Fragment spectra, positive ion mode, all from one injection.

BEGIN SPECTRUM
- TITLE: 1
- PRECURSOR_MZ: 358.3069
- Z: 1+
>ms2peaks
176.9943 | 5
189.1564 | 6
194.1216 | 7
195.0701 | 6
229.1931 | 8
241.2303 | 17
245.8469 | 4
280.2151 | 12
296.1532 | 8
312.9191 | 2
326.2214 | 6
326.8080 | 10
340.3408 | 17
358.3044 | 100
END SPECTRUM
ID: Ion formula probably C22H41NNaO+. This ion alone may not settle the call. RT 1005 s.

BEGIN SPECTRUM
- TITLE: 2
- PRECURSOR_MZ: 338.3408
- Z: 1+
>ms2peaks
55.0513 | 25
57.0699 | 29 "C4H9+"
67.0521 | 28
69.0684 | 31 "C5H9+"
71.0850 | 51 "C5H11+"
83.0853 | 56 "C6H11+"
86.0947 | 24
97.1008 | 100 "C7H13+"
109.1006 | 26 "C8H13+"
111.0798 | 36 "C7H11O+"
111.1172 | 81 "C8H15+"
123.1171 | 28 "C9H15+"
303.3051 | 34 "C22H39+ (loss of H2O + NH3)"
338.3396 | 56 "C22H44NO+ precursor"
END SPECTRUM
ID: Tentatively the lipid FA 22:1 amide (C22H43NO, [M+H]+). (p = 0.64). RT 1016 s.

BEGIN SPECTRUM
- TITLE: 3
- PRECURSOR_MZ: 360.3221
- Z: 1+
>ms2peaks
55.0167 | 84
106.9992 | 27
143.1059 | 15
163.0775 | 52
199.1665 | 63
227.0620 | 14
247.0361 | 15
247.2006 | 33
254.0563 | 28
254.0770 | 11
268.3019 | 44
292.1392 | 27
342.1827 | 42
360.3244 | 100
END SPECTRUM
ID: Composition C22H43NNaO+; not identified further. This ion alone may not settle the call. Much of the strong signal is not assigned to this ion. RT 1016 s.

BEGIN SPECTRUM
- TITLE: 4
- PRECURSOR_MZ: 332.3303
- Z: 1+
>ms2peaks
57.0677 | 2
58.0639 | 5 "C3H8N+"
69.0709 | 4
91.0542 | 15 "C7H7+"
123.1138 | 2
139.0768 | 1
154.0070 | 1
165.1398 | 1
214.2482 | 2
226.9034 | 2
240.2681 | 16 "C16H34N+ (loss of C7H8)"
256.9944 | 4
285.8617 | 1
332.3305 | 100 "C23H42N+ precursor"
END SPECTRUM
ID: Likely Benzyl-dimethyl-tetradecylammonium, CCCCCCCCCCCCCC[N+](C)(C)Cc1ccccc1 or a close isomer (C23H42N, [M]+). This scan alone may not settle the call. (p = 0.86). RT 1004 s.
Chance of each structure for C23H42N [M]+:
- Benzyl-dimethyl-tetradecylammonium, CCCCCCCCCCCCCC[N+](C)(C)Cc1ccccc1: 42%
- other: 58%

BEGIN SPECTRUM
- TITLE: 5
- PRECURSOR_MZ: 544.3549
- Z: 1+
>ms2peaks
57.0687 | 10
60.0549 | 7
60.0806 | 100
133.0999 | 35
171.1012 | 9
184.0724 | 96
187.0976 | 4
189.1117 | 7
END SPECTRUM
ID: No confident formula. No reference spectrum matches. RT 1025 s.

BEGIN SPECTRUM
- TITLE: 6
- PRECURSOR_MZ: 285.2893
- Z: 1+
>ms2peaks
57.0695 | 26 "C4H9+ (piece *CCCC)"
74.0962 | 6 "C4H12N+"
130.1588 | 100 "C8H20N+ (piece *N(CCCC)CCCC)"
156.1362 | 9 "C9H18NO+ (loss of C8H19N)"
285.2898 | 21 "C17H37N2O+ precursor"
END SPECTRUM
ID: Likely 1,1,3,3-Tetrabutylurea, CCCCN(CCCC)C(O)=[N+](CCCC)CCCC (C17H36N2O, [M+H]+). (p = 0.72). RT 1018 s.
Chance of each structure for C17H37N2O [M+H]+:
- 1,1,3,3-Tetrabutylurea, CCCCN(CCCC)C(O)=[N+](CCCC)CCCC: 72%
- other: 28%

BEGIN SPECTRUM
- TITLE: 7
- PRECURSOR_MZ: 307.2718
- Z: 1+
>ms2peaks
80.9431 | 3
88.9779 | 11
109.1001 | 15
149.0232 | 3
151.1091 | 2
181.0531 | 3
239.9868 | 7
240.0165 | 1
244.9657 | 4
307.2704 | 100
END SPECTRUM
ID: Composition C17H36N2NaO+; not identified further. This ion alone may not settle the call. RT 1019 s.

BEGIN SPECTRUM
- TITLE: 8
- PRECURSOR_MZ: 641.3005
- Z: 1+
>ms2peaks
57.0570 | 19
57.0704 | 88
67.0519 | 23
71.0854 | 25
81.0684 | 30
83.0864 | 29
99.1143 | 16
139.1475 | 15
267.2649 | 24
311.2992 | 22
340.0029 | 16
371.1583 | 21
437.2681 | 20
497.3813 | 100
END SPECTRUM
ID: No confident formula. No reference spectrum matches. RT 1024 s.

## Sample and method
Sample origin: Mus musculus
MS platform: 6545 Q-TOF LC/MS
Health: ARDS
Extract: chloroform-methanol-water (1:3:1)
Treatment: ARDS, LPS
Material: bronchoalveolar lavage fluid
Latitude and longitude as deposited: 40.00 N, 83.02 W
Data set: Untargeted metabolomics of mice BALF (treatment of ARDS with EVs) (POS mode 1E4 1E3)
